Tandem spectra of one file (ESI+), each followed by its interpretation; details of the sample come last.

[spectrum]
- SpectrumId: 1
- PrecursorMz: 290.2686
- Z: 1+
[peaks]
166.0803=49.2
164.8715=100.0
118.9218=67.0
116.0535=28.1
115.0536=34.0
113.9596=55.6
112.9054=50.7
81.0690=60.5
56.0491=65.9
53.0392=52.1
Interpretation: Best ion formula, uncertain: C16H36NO3+. This scan alone may not settle the call. Some main peaks are unassigned, so the spectrum may be mixed. It comes off at 15.0 min.

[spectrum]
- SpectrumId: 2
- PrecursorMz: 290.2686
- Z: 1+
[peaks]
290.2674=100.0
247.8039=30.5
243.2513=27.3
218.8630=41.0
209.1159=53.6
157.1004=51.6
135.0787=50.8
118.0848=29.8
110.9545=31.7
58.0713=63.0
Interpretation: Best ion formula, uncertain: C16H36NO3+. This scan alone may not settle the call. Some main peaks are unassigned, so the spectrum may be mixed. It comes off at 15.0 min.

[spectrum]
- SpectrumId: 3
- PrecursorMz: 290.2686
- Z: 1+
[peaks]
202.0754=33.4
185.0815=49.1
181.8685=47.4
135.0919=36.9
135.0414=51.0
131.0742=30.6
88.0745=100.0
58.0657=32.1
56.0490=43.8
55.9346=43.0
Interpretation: Composition C16H36NO3+; not identified further. This scan alone may not settle the call. Some main peaks are unassigned, so the spectrum may be mixed. It comes off at 15.0 min.

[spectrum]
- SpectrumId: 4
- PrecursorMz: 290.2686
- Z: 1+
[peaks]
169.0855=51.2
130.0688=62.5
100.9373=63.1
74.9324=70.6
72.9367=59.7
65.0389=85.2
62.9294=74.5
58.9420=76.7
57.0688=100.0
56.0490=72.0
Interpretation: Best ion formula, uncertain: C16H36NO3+. This scan alone may not settle the call. Some main peaks are unassigned, so the spectrum may be mixed. It comes off at 15.0 min.

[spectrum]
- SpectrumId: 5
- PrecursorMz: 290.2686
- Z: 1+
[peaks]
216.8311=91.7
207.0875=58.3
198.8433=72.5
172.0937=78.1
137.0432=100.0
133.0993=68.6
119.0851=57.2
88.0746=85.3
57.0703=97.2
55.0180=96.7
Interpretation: Best ion formula, uncertain: C16H36NO3+. This scan alone may not settle the call. Some main peaks are unassigned, so the spectrum may be mixed. It comes off at 15.1 min.

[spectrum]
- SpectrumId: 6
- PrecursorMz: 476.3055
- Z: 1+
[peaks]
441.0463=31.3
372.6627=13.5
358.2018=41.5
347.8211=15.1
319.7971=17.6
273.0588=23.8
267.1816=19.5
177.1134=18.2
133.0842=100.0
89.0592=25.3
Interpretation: Best ion formula, uncertain: C20H46NO11+. Some main peaks are unassigned, so the spectrum may be mixed. It comes off at 15.1 min.

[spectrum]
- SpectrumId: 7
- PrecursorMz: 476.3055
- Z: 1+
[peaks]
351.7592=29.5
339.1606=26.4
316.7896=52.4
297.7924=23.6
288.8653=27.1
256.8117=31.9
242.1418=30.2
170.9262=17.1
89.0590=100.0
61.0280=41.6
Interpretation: Best ion formula, uncertain: C20H46NO11+. This scan alone may not settle the call. Some main peaks are unassigned, so the spectrum may be mixed. It comes off at 15.1 min.

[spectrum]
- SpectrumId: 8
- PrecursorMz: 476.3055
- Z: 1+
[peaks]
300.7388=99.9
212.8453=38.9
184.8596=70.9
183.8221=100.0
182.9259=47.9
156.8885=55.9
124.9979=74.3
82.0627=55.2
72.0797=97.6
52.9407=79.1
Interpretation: Best ion formula, uncertain: C20H46NO11+. This scan alone may not settle the call. Some main peaks are unassigned, so the spectrum may be mixed. It comes off at 15.1 min.

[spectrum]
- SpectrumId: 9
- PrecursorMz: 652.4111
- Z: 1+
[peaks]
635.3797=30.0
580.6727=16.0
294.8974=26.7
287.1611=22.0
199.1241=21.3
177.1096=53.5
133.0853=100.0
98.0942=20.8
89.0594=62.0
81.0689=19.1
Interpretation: Likely HO-PEG14-OH, OCCOCCOCCOCCOCCOCCOCCOCCOCCOCCOCCOCCOCCOCCO (C28H58O15, [M+NH4]+). It comes off at 15.1 min.

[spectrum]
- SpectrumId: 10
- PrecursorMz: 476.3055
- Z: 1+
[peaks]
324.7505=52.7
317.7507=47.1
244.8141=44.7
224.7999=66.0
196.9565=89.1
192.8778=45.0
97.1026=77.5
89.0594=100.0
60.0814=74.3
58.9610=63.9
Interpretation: Best ion formula, uncertain: C20H46NO11+. This scan alone may not settle the call. Some main peaks are unassigned, so the spectrum may be mixed. It comes off at 15.1 min.

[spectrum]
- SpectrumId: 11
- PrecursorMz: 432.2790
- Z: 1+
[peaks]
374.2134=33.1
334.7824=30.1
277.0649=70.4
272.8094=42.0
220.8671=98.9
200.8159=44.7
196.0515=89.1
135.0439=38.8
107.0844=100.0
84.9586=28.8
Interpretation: Best ion formula, uncertain: C18H42NO10+. This scan alone may not settle the call. Some main peaks are unassigned, so the spectrum may be mixed. It comes off at 15.1 min.

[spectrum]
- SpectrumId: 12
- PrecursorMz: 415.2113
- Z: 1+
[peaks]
325.7778=8.9
283.8154=8.0
213.8341=8.4
158.9259=9.1
137.0942=8.9
120.0896=15.2
119.0855=100.0 (C9H11+)
103.0545=17.4 (C8H7+)
91.0542=8.5 (C7H7+)
73.0638=8.6 (C4H9O+)
Interpretation: C24H31O6+; most likely C24H30O6 as [M+H]+. No structure assigned. Estimated probability 0.71. It comes off at 15.1 min.

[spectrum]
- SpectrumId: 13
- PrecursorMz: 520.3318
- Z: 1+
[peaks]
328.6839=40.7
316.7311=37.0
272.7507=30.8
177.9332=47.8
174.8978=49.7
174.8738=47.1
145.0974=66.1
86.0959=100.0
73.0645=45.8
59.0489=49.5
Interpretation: Composition C22H50NO12+; not identified further. This scan alone may not settle the call. Some main peaks are unassigned, so the spectrum may be mixed. It comes off at 15.1 min.

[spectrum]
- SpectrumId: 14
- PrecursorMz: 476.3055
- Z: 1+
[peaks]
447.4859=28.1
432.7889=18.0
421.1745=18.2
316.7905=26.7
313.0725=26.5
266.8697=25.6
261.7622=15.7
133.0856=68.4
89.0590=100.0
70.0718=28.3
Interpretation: Likely decaethylene glycol, OCCOCCOCCOCCOCCOCCOCCOCCOCCOCCO (C20H42O11, [M+NH4]+). Some main peaks are unassigned, so the spectrum may be mixed. It comes off at 15.1 min.

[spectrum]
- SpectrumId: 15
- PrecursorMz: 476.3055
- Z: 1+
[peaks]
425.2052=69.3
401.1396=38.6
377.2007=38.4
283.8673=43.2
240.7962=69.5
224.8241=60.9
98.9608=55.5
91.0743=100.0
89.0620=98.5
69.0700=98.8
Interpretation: Best ion formula, uncertain: C20H46NO11+. This scan alone may not settle the call. Some main peaks are unassigned, so the spectrum may be mixed. It comes off at 15.1 min.

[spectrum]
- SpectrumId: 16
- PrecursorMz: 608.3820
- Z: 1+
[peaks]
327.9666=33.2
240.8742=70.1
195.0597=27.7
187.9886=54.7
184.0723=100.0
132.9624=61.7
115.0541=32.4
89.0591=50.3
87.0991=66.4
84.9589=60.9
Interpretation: Fragments with one fitting formula: 115.0541 C9H7+, 89.0591 C4H9O2+. Formula: undetermined. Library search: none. It comes off at 15.1 min.

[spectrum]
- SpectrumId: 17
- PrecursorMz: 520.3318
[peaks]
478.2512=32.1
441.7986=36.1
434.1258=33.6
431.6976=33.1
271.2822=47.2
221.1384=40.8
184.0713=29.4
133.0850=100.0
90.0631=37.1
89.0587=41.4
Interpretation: Likely undecaethylene glycol, OCCOCCOCCOCCOCCOCCOCCOCCOCCOCCOCCO (C22H46O12, [M+NH4]+). Some main peaks are unassigned, so the spectrum may be mixed. It comes off at 15.1 min.

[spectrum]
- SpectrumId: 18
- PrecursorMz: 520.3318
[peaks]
465.2295=33.1
346.7603=27.9
344.8520=28.3
246.0988=21.4
192.9309=28.9
170.9448=34.8
104.1071=46.2
89.0597=100.0 (C4H9O2+)
85.1017=30.4 (C6H13+)
71.0855=20.3 (C5H11+)
Interpretation: Best ion formula, uncertain: C22H50NO12+. Estimated probability 0.74. It comes off at 15.1 min.

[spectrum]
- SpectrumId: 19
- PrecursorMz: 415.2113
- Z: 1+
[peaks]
342.7205=9.6
321.8141=15.1
298.8388=7.2
271.9292=12.9
257.8188=10.3
189.1269=15.0 (C13H17O+)
133.0850=12.7
120.0880=40.4
119.0859=100.0 (C9H11+)
89.0586=14.9
Interpretation: Best ion formula, uncertain: C24H31O6+. Estimated probability 0.78. It comes off at 15.1 min.

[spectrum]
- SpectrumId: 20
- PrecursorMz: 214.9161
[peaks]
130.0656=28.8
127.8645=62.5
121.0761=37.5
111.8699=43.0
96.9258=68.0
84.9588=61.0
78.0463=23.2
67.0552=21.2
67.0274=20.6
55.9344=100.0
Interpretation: Reads as inorganic or metal-containing ion. Estimated probability 0.65. It comes off at 15.2 min.

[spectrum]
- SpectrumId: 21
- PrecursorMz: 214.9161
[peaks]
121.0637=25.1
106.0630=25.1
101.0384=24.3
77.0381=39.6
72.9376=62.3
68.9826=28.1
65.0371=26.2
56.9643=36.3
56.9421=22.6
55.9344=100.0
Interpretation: Reads as inorganic or metal-containing ion. This scan alone may not settle the call. Estimated probability 0.78. It comes off at 15.2 min.

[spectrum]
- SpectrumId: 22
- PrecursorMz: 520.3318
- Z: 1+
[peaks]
504.3080=32.5
474.6683=19.8
444.7112=11.0
442.6913=21.6
436.0037=12.3
319.8906=19.5
209.1316=18.5 (C16H17+)
133.0861=100.0 (C6H13O3+ (piece *CCOCCOCCO))
119.0093=14.1
89.0592=45.5 (C4H9O2+ (piece *CCOCCO))
Interpretation: Likely undecaethylene glycol, OCCOCCOCCOCCOCCOCCOCCOCCOCCOCCOCCO (C22H46O12, [M+NH4]+). Estimated probability 0.87. It comes off at 15.2 min.
Possible structures for C22H46O12 [M+NH4]+ (probability): undecaethylene glycol, OCCOCCOCCOCCOCCOCCOCCOCCOCCOCCOCCO: 0.87 | not listed: 0.13

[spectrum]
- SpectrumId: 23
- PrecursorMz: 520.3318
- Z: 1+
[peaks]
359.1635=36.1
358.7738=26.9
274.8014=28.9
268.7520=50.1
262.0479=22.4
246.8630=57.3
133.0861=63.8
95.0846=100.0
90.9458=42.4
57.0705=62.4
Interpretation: Composition C22H50NO12+; not identified further. This scan alone may not settle the call. Some main peaks are unassigned, so the spectrum may be mixed. It comes off at 15.2 min.

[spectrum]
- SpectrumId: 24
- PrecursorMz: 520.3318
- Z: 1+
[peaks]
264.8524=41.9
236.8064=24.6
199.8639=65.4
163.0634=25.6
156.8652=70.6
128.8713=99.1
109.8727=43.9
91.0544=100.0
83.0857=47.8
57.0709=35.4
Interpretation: Best ion formula, uncertain: C22H50NO12+. This scan alone may not settle the call. Some main peaks are unassigned, so the spectrum may be mixed. It comes off at 15.2 min.

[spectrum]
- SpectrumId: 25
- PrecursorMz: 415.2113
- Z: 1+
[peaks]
356.7703=10.0
170.9436=5.9
135.0791=7.1
131.0701=6.1 (C6H11O3+)
120.0872=18.0
119.0850=100.0 (C9H11+)
103.0375=11.2
81.0689=7.6 (C6H9+)
80.9486=9.8
73.0272=7.1
Interpretation: C24H31O6+; most likely C24H30O6 as [M+H]+. No structure assigned. Estimated probability 0.78. It comes off at 15.2 min.

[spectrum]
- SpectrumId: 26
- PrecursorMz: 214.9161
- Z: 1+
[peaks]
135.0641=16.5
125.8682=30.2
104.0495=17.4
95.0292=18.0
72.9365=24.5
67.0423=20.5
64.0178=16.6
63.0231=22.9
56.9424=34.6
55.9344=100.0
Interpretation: Reads as inorganic or metal-containing ion. This scan alone may not settle the call. Estimated probability 0.78. It comes off at 15.2 min.

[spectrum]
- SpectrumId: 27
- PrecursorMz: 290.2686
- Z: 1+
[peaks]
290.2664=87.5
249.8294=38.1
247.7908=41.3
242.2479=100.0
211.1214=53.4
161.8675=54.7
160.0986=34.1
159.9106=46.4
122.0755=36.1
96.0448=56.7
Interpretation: Formula: undetermined. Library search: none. It comes off at 15.2 min.

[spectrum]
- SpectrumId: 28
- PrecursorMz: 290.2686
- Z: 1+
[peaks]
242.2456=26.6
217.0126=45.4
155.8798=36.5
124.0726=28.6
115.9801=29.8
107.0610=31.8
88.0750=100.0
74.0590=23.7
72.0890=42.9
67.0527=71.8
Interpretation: Best ion formula, uncertain: C16H36NO3+. Some main peaks are unassigned, so the spectrum may be mixed. It comes off at 15.2 min.

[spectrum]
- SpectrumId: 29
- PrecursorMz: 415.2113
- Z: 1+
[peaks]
415.2077=6.4 (C24H31O6+ precursor)
257.8199=7.4
229.9323=5.9
219.1610=8.8
185.0768=7.6
131.0820=7.1
120.0876=15.0
119.0852=100.0 (C9H11+)
98.0585=6.4
89.0591=14.4
Interpretation: Best ion formula, uncertain: C24H31O6+. Estimated probability 0.88. It comes off at 15.2 min.

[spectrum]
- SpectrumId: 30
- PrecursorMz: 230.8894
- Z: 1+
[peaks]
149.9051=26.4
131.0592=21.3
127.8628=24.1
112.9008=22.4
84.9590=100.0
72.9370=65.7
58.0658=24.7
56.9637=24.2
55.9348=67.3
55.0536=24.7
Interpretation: Best ion formula, uncertain: C4HBrNaO5+. This scan alone may not settle the call. Some main peaks are unassigned, so the spectrum may be mixed. It comes off at 15.2 min.

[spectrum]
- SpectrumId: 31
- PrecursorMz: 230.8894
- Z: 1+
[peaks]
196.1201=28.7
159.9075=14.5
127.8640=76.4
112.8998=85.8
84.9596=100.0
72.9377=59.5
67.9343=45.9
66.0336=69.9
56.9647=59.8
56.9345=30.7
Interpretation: Reads as inorganic or metal-containing ion. Estimated probability 0.65. It comes off at 15.2 min.

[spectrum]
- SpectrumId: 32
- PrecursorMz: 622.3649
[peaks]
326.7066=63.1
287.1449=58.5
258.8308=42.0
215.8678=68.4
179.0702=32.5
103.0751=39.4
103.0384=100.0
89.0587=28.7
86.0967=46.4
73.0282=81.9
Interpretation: Fragments with one fitting formula: 103.0384 C4H7O3+, 86.0967 C5H12N+, 73.0282 C3H5O2+. Formula: undetermined. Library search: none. It comes off at 15.2 min.

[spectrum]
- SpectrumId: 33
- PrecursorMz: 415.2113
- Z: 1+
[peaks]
377.1642=7.7
368.7560=14.1
359.0444=9.3
331.8773=8.3
257.8207=11.7
226.0449=9.2
119.0848=100.0 (C9H11+)
103.0372=12.9
89.0593=29.0
71.0847=14.7 (C5H11+)
Interpretation: Best ion formula, uncertain: C24H31O6+. Estimated probability 0.85. It comes off at 15.2 min.
Possible structures (probability): Schizandrin, COc1cc2c(c(OC)c1OC)-c1c(cc(OC)c(OC)c1OC)CC(C)(O)C(C)C2 as [M+H-H2O]+: 0.19 | Dimethyldibenzylidene sorbitol, Cc1ccc(C2OC3COC(c4ccc(C)c(C)c4)OC3C(C(O)CO)O2)cc1C as [M+H]+: 0.05 | CCc1ccc(C2OC3COC(c4ccc(CC)cc4)OC3C(C(O)CO)O2)cc1 as [M+H]+: 0.04 | not listed: 0.72

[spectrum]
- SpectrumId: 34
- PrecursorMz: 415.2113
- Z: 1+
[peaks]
269.0202=7.7
249.7789=10.8
210.9027=8.1
206.0008=10.0
170.9622=10.0
158.9273=7.5
119.0854=100.0 (C9H11+)
91.0535=20.4 (C7H7+)
84.9575=9.5
83.0488=10.5 (C5H7O+)
Interpretation: Best ion formula, uncertain: C24H31O6+. Estimated probability 0.57. It comes off at 15.2 min.
Possible structures (probability): Dimethyldibenzylidene sorbitol, Cc1ccc(C2OC3COC(c4ccc(C)c(C)c4)OC3C(C(O)CO)O2)cc1C as [M+H]+: 0.15 | Schizandrin, COc1cc2c(c(OC)c1OC)-c1c(cc(OC)c(OC)c1OC)CC(C)(O)C(C)C2 as [M+H-H2O]+: 0.07 | CCc1ccc(C2OC3COC(c4ccc(CC)cc4)OC3C(C(O)CO)O2)cc1 as [M+H]+: 0.04 | not listed: 0.74

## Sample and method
Organism or sample type: Tunicata
MS platform: 6545 Q-TOF LC/MS
Preparation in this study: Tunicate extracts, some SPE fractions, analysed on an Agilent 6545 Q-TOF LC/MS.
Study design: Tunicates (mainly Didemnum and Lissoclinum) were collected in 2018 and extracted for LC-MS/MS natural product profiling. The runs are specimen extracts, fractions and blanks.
Material: tunicate
Method: Agilent 6545 Q-TOF LC/MS
Data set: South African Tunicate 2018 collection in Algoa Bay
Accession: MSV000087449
